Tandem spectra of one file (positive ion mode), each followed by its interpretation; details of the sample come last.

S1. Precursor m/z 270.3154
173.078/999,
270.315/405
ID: Best ion formula, uncertain: C18H40N+. Much of the strong signal is not assigned to this ion. RT 1.2 min.

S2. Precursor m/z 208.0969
58.029/122 "C2H4NO+ (loss of C9H10O2)",
84.960/410,
98.060/52 "C5H8NO+ (loss of C6H6O2)",
102.970/80,
123.044/65 "C7H7O2+ (loss of C4H7NO)",
131.049/131 "C9H7O+ (loss of C2H7NO2)",
131.951/50,
143.997/81,
149.060/750 "C9H9O2+ (loss of C2H5NO)",
151.076/114 "C9H11O2+ (loss of C2H3NO)",
177.055/541 "C10H9O3+ (loss of CH5N)",
184.969/70,
208.097/999 "C11H14NO3+ (precursor)"
ID: Best ion formula, uncertain: C11H14NO3+. RT 2.0 min.

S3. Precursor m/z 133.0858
51.932/37,
72.937/97,
73.938/49,
89.060/999 "C4H9O2+ (loss of C2H4O)",
90.948/62,
96.057/46,
105.070/189,
133.085/100 "C6H13O3+ (precursor)"
ID: Likely formula C6H12O3 ([M+H]+, ion C6H13O3+). RT 2.4 min.
Possible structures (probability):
0.30 Paraldehyde, CC1OC(C)OC(C)O1 as [M+H]+
0.12 9-Crown-3, C1COCCOCCO1 as [M+H]+
0.07 Triethylene glycol, OCCOCCOCCO as [M+H-H2O]+
0.51 other

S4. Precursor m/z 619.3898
81.070/41 "C6H9+",
87.044/180 "C4H7O2+",
89.060/999 "C4H9O2+",
99.080/246 "C6H11O+",
107.070/41 "C4H11O3+",
131.070/34,
133.086/570 "C6H13O3+",
177.112/114 "C8H17O4+",
187.132/33,
239.149/35
ID: Best ion formula, uncertain: C28H59O14+. RT 3.5 min.

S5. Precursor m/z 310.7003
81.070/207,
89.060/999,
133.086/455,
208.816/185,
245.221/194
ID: By mass alone: 89.060 C4H9O2+, 81.070 C6H9+. Often a marker: 89.060 (polyethylene glycol unit); isomers are possible. No confident formula. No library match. RT 3.5 min.

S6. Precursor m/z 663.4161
73.065/60 "C4H9O+",
81.070/139 "C6H9+",
87.044/164 "C4H7O2+",
89.060/999 "C4H9O2+",
99.081/196 "C6H11O+",
109.135/50,
126.933/49,
130.913/43,
131.072/47,
133.086/592 "C6H13O3+",
177.113/167 "C8H17O4+",
446.170/52
ID: Likely formula C30H62O15 ([M+H]+, ion C30H63O15+). Likely class: Organooxygen compounds. RT 3.6 min.

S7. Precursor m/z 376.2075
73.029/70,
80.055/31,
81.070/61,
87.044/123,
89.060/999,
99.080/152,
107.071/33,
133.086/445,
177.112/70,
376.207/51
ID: By mass alone: 133.086 C6H13O3+, 99.080 C6H11O+, 89.060 C4H9O2+, 87.044 C4H7O2+, 81.070 C6H9+, 73.029 C3H5O2+. Often a marker: 133.086 (polyethylene glycol unit), 89.060 (polyethylene glycol unit); isomers are possible. Tentative formulas, best first: C16H30N3O7+ (score 0.49, explains 97%). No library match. RT 3.7 min.

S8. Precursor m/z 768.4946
73.029/37,
87.044/165 "C4H7O2+",
89.060/999 "C4H9O2+",
99.080/114 "C6H11O+",
113.096/35,
133.086/700 "C6H13O3+",
143.107/57 "C8H15O2+",
158.081/34,
177.112/199 "C8H17O4+",
378.056/34,
441.511/35,
459.816/38,
658.262/50,
729.260/41
ID: Likely formula C34H70O17 ([M+NH4]+, ion C34H74NO17+). Likely class: Organooxygen compounds. RT 3.7 min.
Possible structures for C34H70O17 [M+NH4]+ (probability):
0.07 CCC(CO)(COCCOCCOCCOCCOCCOCCOCCO)COCCOCCOCCOCCOCCOCCOCCO (in silico)
0.04 CCC(COCCOCCOCCOCCO)(COCCOCCOCCOCCOCCO)COCCOCCOCCOCCOCCO (in silico)
0.89 other

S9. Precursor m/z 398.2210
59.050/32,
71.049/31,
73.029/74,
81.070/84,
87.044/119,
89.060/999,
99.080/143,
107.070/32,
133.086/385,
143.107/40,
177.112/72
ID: By mass alone: 133.086 C6H13O3+, 99.080 C6H11O+, 89.060 C4H9O2+, 87.044 C4H7O2+, 81.070 C6H9+, 73.029 C3H5O2+. Often a marker: 133.086 (polyethylene glycol unit), 89.060 (polyethylene glycol unit); isomers are possible. Tentative formulas, best first: C17H36NO7S+ (score 0.28, explains 97%). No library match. RT 3.7 min.

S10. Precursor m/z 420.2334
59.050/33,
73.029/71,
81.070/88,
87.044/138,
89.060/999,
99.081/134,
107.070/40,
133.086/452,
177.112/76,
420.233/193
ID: By mass alone: 133.086 C6H13O3+, 99.081 C6H11O+, 89.060 C4H9O2+, 87.044 C4H7O2+, 81.070 C6H9+, 73.029 C3H5O2+. Often a marker: 133.086 (polyethylene glycol unit), 89.060 (polyethylene glycol unit); isomers are possible. Tentative formulas, best first: C18H34N3O8+ (score 0.12, explains 100%). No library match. RT 3.8 min.

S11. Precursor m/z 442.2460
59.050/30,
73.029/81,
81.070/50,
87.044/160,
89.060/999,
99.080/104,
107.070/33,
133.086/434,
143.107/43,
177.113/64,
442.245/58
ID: By mass alone: 133.086 C6H13O3+, 99.080 C6H11O+, 89.060 C4H9O2+, 87.044 C4H7O2+, 81.070 C6H9+, 73.029 C3H5O2+. Often a marker: 133.086 (polyethylene glycol unit), 89.060 (polyethylene glycol unit); isomers are possible. Tentative formulas, best first: C19H40NO8S+ (score 0.10, explains 95%). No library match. RT 3.8 min.

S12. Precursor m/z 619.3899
67.892/40,
81.070/71 "C6H9+",
87.044/137 "C4H7O2+",
89.060/999 "C4H9O2+",
99.080/180 "C6H11O+",
100.049/39,
133.086/523 "C6H13O3+",
143.107/51 "C8H15O2+",
154.810/54,
177.113/72 "C8H17O4+",
210.229/49,
217.789/44,
239.149/57 "C10H23O6+"
ID: Best ion formula, uncertain: C28H59O14+. RT 4.2 min.

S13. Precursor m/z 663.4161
73.029/38,
81.070/53 "C6H9+",
87.044/217 "C4H7O2+",
89.060/999 "C4H9O2+",
99.080/180 "C6H11O+",
126.855/32,
131.071/37,
133.086/531 "C6H13O3+",
143.107/80 "C8H15O2+",
177.112/131 "C8H17O4+",
265.748/34,
345.362/39,
395.386/46,
447.346/46
ID: Likely formula C30H62O15 ([M+H]+, ion C30H63O15+). Likely class: Organooxygen compounds. RT 4.2 min.

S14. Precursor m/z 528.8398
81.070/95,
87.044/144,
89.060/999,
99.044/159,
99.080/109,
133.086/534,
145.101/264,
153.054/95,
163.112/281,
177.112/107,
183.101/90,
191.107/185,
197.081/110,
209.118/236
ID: By mass alone: 163.112 C11H15O+, 153.054 C8H9O3+, 145.101 C11H13+, 133.086 C6H13O3+, 99.080 C6H11O+, 99.044 C5H7O2+, 89.060 C4H9O2+, 87.044 C4H7O2+, 81.070 C6H9+. Often a marker: 133.086 (polyethylene glycol unit), 89.060 (polyethylene glycol unit); isomers are possible. No confident formula. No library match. RT 4.4 min.

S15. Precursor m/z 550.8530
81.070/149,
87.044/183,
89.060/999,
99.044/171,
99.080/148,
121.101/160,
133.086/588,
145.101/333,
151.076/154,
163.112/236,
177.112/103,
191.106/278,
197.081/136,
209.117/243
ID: By mass alone: 163.112 C11H15O+, 151.076 C9H11O2+, 145.101 C11H13+, 133.086 C6H13O3+, 121.101 C9H13+, 99.080 C6H11O+, 99.044 C5H7O2+, 89.060 C4H9O2+, 87.044 C4H7O2+, 81.070 C6H9+. Often a marker: 133.086 (polyethylene glycol unit), 89.060 (polyethylene glycol unit); isomers are possible. No confident formula. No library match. RT 4.5 min.

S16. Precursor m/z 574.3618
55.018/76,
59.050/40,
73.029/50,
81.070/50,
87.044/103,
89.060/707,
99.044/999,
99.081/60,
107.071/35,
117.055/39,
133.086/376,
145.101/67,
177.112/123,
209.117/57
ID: By mass alone: 145.101 C11H13+, 133.086 C6H13O3+, 99.081 C6H11O+, 99.044 C5H7O2+, 89.060 C4H9O2+, 87.044 C4H7O2+, 55.018 C3H3O+. Often a marker: 133.086 (polyethylene glycol unit), 89.060 (polyethylene glycol unit); isomers are possible. No confident formula. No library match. RT 4.5 min.

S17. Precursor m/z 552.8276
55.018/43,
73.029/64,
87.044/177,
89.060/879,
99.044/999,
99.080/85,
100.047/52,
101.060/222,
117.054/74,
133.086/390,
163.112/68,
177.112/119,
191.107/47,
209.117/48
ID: By mass alone: 163.112 C11H15O+, 133.086 C6H13O3+, 117.054 C5H9O3+, 101.060 C5H9O2+, 99.080 C6H11O+, 99.044 C5H7O2+, 89.060 C4H9O2+, 87.044 C4H7O2+, 73.029 C3H5O2+. Often a marker: 133.086 (polyethylene glycol unit), 89.060 (polyethylene glycol unit); isomers are possible. No confident formula. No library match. RT 4.5 min.

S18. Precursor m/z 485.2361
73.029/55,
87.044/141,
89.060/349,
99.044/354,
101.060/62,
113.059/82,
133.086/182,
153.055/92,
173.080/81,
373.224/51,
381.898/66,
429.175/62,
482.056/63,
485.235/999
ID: By mass alone: 153.055 C8H9O3+, 133.086 C6H13O3+, 101.060 C5H9O2+, 99.044 C5H7O2+, 89.060 C4H9O2+, 87.044 C4H7O2+, 73.029 C3H5O2+. Often a marker: 133.086 (polyethylene glycol unit), 89.060 (polyethylene glycol unit); isomers are possible. Tentative formulas, best first: C24H37O10+ (score 0.11, explains 76%). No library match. RT 4.8 min.

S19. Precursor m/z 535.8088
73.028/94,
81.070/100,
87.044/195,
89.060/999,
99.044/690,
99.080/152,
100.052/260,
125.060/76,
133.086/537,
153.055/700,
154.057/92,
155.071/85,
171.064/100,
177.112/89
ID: By mass alone: 153.055 C8H9O3+, 133.086 C6H13O3+, 125.060 C7H9O2+, 99.080 C6H11O+, 99.044 C5H7O2+, 89.060 C4H9O2+, 87.044 C4H7O2+, 81.070 C6H9+, 73.028 C3H5O2+. Often a marker: 133.086 (polyethylene glycol unit), 89.060 (polyethylene glycol unit); isomers are possible. No confident formula. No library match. RT 4.8 min.

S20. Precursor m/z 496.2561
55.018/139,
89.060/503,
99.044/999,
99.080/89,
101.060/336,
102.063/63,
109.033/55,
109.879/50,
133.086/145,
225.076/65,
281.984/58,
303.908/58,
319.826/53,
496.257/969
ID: By mass alone: 133.086 C6H13O3+, 101.060 C5H9O2+, 99.080 C6H11O+, 99.044 C5H7O2+, 89.060 C4H9O2+, 55.018 C3H3O+. Often a marker: 89.060 (polyethylene glycol unit); isomers are possible. No confident formula. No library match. RT 5.0 min.

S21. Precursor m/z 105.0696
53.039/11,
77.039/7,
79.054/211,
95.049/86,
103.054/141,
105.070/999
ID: The ion is C8H9+. RT 5.1 min.

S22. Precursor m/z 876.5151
55.018/77 "C3H3O+",
81.070/38,
87.044/46 "C4H7O2+",
89.060/295 "C4H9O2+",
99.044/999 "C5H7O2+",
99.080/35,
133.086/151 "C6H13O3+",
143.070/33,
177.112/39
ID: Best ion formula, uncertain: C40H78NO19+. RT 5.6 min.

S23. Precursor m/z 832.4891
55.018/87 "C3H3O+",
87.044/66 "C4H7O2+",
89.060/255 "C4H9O2+",
99.044/999 "C5H7O2+",
99.080/37,
133.086/149 "C6H13O3+",
143.070/46 "C7H11O3+",
177.112/34
ID: Likely formula C38H70O18 ([M+NH4]+, ion C38H74NO18+). RT 5.7 min.

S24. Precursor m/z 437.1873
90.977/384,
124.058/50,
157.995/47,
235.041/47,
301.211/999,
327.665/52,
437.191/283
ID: Tentative formulas, best first: C18H34N2O6PS+ (score 0.29, explains 82%). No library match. RT 8.3 min.

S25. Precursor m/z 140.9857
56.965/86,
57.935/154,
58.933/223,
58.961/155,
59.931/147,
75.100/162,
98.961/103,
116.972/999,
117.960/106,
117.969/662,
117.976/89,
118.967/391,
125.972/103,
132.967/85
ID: Likely inorganic or metal-containing ion. RT 12.2 min.

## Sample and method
Source given for the study: environmental samples
Instrument: Q Exactive
Preparation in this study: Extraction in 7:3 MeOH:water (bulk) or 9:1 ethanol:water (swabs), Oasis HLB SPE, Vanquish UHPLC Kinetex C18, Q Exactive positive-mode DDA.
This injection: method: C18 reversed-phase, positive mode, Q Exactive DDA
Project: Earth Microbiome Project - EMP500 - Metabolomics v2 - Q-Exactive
